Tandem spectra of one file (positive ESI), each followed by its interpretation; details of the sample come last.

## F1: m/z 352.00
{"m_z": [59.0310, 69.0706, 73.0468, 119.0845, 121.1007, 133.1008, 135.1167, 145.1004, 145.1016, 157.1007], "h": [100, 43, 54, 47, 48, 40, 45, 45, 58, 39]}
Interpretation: Small ions: 135.1167 C10H15+. Retention time: 13.6 min.

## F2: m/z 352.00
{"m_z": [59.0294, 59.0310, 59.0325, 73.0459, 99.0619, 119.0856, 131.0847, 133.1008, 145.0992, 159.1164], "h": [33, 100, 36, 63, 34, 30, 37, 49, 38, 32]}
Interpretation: Small ions: 119.0856 C9H11+. Retention time: 13.0 min.

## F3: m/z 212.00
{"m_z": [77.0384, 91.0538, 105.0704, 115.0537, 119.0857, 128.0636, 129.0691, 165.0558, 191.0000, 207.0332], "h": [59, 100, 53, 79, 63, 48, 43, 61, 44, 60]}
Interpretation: Small ions: 77.0384 C6H5+. Retention time: 9.6 min.

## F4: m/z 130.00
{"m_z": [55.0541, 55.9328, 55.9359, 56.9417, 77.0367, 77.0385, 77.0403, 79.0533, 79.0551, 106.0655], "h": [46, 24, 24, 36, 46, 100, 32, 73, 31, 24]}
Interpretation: Not annotated. Retention time: 5.7 min.

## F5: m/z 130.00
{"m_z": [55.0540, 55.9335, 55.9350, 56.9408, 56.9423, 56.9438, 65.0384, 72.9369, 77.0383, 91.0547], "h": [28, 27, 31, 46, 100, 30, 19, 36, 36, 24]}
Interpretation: No annotation. Retention time: 14.1 min.

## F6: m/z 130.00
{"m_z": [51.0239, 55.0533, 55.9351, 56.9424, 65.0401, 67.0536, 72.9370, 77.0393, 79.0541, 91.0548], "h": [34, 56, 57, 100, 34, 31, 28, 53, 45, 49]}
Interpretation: Not annotated. Retention time: 8.4 min.

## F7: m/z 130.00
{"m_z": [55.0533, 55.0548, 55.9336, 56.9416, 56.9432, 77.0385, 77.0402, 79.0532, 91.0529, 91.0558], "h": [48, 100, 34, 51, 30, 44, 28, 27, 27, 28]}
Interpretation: Unassigned. Retention time: 7.6 min.

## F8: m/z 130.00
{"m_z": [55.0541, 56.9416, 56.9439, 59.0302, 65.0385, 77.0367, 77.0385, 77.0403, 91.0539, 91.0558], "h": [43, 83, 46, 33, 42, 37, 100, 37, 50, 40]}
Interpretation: Unknown. Retention time: 9.9 min.

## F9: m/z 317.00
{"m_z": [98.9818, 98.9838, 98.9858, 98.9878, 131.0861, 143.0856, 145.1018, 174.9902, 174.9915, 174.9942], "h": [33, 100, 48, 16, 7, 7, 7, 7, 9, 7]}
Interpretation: Unknown. Retention time: 7.4 min.

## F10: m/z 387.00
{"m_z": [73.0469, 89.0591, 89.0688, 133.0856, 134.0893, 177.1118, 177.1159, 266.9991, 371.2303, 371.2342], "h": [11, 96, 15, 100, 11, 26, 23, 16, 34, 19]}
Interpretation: Unknown. Retention time: 6.7 min.

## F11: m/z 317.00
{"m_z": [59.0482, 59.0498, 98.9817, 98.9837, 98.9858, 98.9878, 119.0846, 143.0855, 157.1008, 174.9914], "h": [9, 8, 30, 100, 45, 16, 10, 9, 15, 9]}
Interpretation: Unassigned. Retention time: 8.6 min.

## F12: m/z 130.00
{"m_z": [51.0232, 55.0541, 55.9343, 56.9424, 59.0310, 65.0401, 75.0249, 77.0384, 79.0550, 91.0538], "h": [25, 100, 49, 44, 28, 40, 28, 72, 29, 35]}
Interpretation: Not annotated. Retention time: 9.3 min.

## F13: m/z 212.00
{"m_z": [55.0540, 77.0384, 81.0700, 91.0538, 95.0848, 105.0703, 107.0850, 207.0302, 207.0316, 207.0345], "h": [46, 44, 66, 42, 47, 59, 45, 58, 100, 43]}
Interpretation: Small ions: 77.0384 C6H5+. Retention time: 13.4 min.

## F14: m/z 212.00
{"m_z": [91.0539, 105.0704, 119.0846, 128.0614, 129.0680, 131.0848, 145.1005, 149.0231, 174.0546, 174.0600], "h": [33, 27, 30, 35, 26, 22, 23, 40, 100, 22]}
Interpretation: Unknown. Retention time: 10.7 min.

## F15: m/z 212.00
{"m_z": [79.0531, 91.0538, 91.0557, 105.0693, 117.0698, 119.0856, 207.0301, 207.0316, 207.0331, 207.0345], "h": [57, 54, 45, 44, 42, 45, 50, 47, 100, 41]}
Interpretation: Unassigned. Retention time: 9.1 min.

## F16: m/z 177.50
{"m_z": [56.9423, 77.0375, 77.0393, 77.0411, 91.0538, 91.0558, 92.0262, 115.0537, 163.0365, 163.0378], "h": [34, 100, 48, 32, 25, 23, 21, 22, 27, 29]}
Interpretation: Unknown. Retention time: 13.8 min.

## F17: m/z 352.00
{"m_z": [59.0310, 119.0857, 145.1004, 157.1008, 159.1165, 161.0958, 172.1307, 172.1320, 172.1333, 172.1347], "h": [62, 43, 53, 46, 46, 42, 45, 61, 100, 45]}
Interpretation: Small ions: 119.0857 C9H11+. Retention time: 9.8 min.

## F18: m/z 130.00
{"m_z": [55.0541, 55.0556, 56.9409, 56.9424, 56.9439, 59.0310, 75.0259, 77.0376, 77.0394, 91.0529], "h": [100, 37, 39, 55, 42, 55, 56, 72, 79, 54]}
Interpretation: Unknown. Retention time: 12.2 min.

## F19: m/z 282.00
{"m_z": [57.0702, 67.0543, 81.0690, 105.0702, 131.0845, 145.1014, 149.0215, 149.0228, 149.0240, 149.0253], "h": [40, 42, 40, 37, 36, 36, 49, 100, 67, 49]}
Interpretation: Small ions: 67.0543 C5H7+, 57.0702 C4H9+. Retention time: 14.1 min.

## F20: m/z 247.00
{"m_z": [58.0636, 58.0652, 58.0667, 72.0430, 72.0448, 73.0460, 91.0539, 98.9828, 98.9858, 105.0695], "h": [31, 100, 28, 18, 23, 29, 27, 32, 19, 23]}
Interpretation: Small ions: 91.0539 C7H7+. Possible markers: 91.0539 (benzyl or tropylium). Retention time: 5.4 min.

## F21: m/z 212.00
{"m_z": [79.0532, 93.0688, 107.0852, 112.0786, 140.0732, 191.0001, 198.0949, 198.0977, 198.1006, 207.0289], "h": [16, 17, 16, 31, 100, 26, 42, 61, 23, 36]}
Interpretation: Unassigned. Retention time: 5.6 min.

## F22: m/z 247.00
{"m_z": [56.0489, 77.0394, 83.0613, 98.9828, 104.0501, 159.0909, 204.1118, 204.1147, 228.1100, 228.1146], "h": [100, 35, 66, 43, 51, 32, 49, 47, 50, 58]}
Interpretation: No annotation. Retention time: 5.8 min.

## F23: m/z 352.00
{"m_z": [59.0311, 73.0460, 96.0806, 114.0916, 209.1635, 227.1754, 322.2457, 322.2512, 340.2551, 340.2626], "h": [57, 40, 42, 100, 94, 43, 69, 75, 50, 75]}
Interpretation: Small ions: 114.0916 C6H12NO+, 96.0806 C6H10N+. Retention time: 7.1 min.

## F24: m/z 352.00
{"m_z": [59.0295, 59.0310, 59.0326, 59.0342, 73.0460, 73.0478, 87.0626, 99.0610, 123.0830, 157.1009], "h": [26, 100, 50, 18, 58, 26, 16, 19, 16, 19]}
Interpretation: Unassigned. Retention time: 5.7 min.

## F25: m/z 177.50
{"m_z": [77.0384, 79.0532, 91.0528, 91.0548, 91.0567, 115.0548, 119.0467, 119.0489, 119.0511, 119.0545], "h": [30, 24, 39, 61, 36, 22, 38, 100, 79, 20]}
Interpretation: Unknown. Retention time: 10.5 min.

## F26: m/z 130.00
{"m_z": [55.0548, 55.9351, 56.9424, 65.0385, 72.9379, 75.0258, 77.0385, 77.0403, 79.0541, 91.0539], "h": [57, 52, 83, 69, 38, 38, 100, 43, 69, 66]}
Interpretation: Unassigned. Retention time: 10.7 min.

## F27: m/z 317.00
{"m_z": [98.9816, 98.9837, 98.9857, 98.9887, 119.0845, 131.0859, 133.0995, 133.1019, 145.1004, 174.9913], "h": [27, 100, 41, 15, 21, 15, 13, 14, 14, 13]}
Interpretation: Unknown. Retention time: 11.5 min.

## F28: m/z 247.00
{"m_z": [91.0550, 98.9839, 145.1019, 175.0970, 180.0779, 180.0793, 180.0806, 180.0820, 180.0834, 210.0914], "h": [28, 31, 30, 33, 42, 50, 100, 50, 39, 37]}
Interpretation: Unknown. Retention time: 7.0 min.

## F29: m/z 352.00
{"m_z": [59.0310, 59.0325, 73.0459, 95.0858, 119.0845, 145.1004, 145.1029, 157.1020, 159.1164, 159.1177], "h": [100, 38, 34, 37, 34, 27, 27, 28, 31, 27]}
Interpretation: Small ions: 95.0858 C7H11+. Retention time: 13.9 min.

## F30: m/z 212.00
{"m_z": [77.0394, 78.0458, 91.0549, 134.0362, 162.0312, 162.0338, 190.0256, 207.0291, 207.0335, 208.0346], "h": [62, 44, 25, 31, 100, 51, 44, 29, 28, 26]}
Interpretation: Unknown. Retention time: 7.1 min.

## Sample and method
Source given for the study: Water
Preparation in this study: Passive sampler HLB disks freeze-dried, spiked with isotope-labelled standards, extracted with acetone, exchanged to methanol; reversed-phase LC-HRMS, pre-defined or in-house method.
Method: in-house method, reversed-phase LC-HRMS
Material: river water passive sampler extract
Tags: Network
Accession: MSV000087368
